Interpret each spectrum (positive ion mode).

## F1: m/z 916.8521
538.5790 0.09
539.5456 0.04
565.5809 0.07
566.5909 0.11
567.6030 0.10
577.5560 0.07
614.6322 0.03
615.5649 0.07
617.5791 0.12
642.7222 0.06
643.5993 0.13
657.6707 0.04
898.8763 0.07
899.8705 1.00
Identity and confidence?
Best ion formula, uncertain: C59H112NO5+. The selected precursor is its M+2 isotope peak. RT 4338 s.

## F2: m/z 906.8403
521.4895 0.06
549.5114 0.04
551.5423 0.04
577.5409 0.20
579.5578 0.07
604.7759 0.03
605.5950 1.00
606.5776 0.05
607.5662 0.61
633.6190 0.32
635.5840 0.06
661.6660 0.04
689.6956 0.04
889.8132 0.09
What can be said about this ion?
The ion is C57H112NO6+. RT 4340 s.

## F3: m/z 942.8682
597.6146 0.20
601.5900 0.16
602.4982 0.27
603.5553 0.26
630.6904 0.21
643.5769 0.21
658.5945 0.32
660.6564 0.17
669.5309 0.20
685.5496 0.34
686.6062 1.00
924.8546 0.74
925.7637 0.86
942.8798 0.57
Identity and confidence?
Best ion formula, uncertain: C61H114NO5+. The selected precursor is its M+2 isotope peak. RT 4341 s.

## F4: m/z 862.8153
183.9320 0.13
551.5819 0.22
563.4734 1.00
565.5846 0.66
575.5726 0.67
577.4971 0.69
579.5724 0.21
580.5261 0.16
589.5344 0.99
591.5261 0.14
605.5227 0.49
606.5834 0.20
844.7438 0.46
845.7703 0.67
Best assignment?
Best ion formula, uncertain: C55H108NO5+. This scan alone may not settle the call. Much of the strong signal is not assigned to this ion. RT 4344 s.

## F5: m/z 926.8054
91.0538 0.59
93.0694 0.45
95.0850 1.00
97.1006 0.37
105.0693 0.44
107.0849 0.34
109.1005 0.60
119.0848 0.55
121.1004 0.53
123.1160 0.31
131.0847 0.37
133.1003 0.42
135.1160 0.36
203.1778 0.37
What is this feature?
Best ion formula, uncertain: C59H108NO6+. This scan alone may not settle the call. RT 4347 s.
Fragment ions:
203.1778: C15H23+
135.1160: C10H15+
133.1003: C10H13+
131.0847: C10H11+
123.1160: C9H15+
121.1004: C9H13+
119.0848: C9H11+
109.1005: C8H13+
107.0849: C8H11+
105.0693: C8H9+
97.1006: C7H13+
95.0850: C7H11+
93.0694: C7H9+
91.0538: C7H7+

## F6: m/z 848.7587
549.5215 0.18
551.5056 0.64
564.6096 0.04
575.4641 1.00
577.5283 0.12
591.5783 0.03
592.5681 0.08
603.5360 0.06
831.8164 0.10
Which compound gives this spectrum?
Best ion formula, uncertain: C53H102NO6+. This scan alone may not settle the call. Much of the strong signal is not assigned to this ion. RT 4351 s.

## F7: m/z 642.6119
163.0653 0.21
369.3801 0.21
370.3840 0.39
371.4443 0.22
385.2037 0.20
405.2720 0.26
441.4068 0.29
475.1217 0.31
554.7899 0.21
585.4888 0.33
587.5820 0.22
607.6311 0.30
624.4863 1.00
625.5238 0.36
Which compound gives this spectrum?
Best ion formula, uncertain: C43H80NO2+. This scan alone may not settle the call. Much of the strong signal is not assigned to this ion. RT 4355 s.

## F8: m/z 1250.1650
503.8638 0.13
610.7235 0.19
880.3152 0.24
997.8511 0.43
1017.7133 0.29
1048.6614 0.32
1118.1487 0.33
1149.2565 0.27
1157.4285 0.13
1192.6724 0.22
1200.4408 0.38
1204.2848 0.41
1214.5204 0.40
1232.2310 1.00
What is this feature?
Best ion formula, uncertain: C86H153O4+. Another ion of the same compound would help confirm this. RT 4358 s.

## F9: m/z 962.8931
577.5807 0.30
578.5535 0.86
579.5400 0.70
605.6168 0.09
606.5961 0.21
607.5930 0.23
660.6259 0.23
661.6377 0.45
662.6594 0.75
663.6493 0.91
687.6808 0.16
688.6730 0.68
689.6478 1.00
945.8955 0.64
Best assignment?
Best ion formula, uncertain: C61H118NO6+. The selected precursor is its M+2 isotope peak. RT 4359 s.

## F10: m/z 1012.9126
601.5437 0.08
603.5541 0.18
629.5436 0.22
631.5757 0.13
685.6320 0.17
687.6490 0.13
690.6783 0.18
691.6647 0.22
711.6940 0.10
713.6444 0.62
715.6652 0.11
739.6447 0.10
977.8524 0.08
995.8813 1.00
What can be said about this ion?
Best ion formula, uncertain: C65H122NO6+. This scan alone may not settle the call. RT 4361 s.

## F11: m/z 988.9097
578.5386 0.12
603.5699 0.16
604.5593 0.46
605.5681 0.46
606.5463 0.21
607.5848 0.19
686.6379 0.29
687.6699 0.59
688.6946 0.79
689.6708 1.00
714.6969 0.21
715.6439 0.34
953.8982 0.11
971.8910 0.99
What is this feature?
Best ion formula, uncertain: C63H120NO6+. The selected precursor is its M+2 isotope peak. RT 4362 s.

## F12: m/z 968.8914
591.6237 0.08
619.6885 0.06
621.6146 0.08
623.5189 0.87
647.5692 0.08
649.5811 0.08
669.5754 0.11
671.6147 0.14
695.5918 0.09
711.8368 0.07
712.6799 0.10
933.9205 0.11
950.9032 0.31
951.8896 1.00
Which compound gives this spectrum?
Best ion formula, uncertain: C63H118NO5+. RT 4364 s.

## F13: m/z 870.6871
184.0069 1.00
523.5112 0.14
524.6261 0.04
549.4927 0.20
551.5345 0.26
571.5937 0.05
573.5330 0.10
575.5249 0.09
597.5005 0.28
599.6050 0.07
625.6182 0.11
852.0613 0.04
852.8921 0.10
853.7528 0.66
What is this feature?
Best ion formula, uncertain: C50H97NO8P+. RT 4365 s.

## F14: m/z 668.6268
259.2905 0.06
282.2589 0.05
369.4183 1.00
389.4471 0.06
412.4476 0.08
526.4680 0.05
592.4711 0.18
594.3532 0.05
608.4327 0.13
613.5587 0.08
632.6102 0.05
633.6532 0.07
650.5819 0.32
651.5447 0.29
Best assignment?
The ion is C45H82NO2+. This scan alone may not settle the call. Much of the strong signal is not assigned to this ion. RT 4367 s.

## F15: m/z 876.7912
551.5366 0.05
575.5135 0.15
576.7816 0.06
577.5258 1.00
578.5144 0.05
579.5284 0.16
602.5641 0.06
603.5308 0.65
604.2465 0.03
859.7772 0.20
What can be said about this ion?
The ion is C55H106NO6+. RT 4370 s.

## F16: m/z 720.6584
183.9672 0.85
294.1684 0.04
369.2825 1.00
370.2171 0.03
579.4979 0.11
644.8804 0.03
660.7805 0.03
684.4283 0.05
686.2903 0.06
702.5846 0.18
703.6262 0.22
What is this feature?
Best ion formula, uncertain: C49H86NO2+. This scan alone may not settle the call. Much of the strong signal is not assigned to this ion. RT 4370 s.

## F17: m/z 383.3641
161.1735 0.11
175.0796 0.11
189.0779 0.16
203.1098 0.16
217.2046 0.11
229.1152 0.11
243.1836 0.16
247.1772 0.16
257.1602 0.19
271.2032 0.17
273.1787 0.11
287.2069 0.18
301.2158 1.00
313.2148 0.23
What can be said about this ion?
The ion is C28H47+. This scan alone may not settle the call. Much of the strong signal is not assigned to this ion. RT 4381 s.

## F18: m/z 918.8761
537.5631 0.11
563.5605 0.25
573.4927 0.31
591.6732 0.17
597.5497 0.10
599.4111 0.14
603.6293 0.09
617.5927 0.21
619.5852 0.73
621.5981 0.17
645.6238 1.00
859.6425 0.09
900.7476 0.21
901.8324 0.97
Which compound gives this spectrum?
Best ion formula, uncertain: C59H116NO5+. RT 4383 s.

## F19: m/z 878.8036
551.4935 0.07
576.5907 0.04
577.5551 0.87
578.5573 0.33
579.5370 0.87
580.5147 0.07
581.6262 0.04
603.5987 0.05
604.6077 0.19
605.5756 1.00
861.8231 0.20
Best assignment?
The ion is C55H108NO6+. RT 4385 s.

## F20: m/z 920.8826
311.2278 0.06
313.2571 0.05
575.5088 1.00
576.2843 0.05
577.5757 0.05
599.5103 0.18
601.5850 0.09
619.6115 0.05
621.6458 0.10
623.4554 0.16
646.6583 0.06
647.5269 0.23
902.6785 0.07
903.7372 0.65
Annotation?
Best ion formula, uncertain: C59H116NO5+. The selected precursor is its M+2 isotope peak. RT 4391 s.

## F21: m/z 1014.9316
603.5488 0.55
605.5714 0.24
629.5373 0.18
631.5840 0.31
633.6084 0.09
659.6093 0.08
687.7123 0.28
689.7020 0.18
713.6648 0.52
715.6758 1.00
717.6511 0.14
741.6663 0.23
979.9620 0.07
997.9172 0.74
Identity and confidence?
The ion is C65H124NO6+. This scan alone may not settle the call. RT 4395 s.
Fragment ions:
715.6758: C44H91O6+
713.6648: C47H87NO3+•
631.5840: C38H79O6+

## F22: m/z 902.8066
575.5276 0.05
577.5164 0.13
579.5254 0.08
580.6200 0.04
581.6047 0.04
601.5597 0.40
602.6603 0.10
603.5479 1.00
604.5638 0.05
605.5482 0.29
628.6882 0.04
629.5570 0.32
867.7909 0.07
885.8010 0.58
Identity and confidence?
The ion is C57H108NO6+. RT 4408 s.

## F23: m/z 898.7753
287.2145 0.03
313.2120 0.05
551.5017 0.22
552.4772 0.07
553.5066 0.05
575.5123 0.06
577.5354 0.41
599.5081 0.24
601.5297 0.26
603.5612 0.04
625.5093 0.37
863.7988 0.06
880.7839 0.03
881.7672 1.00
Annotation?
Best ion formula, uncertain: C57H104NO6+. RT 4409 s.

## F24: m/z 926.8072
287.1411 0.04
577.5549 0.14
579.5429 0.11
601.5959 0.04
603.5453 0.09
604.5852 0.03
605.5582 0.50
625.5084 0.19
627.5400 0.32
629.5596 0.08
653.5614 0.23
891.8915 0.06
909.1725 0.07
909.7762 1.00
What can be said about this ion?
Best ion formula, uncertain: C59H108NO6+. RT 4410 s.

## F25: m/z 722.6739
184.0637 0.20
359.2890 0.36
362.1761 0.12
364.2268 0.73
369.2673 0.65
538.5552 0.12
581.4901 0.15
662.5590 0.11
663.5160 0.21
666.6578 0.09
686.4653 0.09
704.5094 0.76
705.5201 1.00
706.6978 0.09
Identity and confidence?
Best ion formula, uncertain: C49H88NO2+. This scan alone may not settle the call. Much of the strong signal is not assigned to this ion. RT 4411 s.

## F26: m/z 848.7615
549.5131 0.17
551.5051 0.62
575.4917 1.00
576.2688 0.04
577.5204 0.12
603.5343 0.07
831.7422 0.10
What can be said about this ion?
Best ion formula, uncertain: C53H102NO6+. This scan alone may not settle the call. RT 4413 s.

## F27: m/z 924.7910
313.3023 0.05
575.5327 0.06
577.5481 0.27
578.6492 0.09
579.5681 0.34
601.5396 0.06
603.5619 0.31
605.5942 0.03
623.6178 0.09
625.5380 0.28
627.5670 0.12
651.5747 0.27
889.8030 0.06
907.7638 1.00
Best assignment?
Best ion formula, uncertain: C59H106NO6+. This scan alone may not settle the call. RT 4414 s.

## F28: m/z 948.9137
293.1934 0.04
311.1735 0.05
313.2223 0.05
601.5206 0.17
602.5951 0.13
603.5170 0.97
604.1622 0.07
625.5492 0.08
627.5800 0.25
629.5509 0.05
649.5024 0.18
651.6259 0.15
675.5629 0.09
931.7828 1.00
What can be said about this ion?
Best ion formula, uncertain: C61H120NO5+. The selected precursor is its M+2 isotope peak. RT 4422 s.

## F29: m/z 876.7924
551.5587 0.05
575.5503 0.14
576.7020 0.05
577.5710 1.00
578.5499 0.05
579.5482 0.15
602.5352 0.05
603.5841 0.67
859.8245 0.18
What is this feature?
The ion is C55H106NO6+. This scan alone may not settle the call. RT 4431 s.

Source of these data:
Species: Mus musculus
Sample metadata: method: LC-MS/MS lipidomics, HSS T3 column, Velos Orbitrap, positive mode; strain: C57BL/6J; material: lung
Title: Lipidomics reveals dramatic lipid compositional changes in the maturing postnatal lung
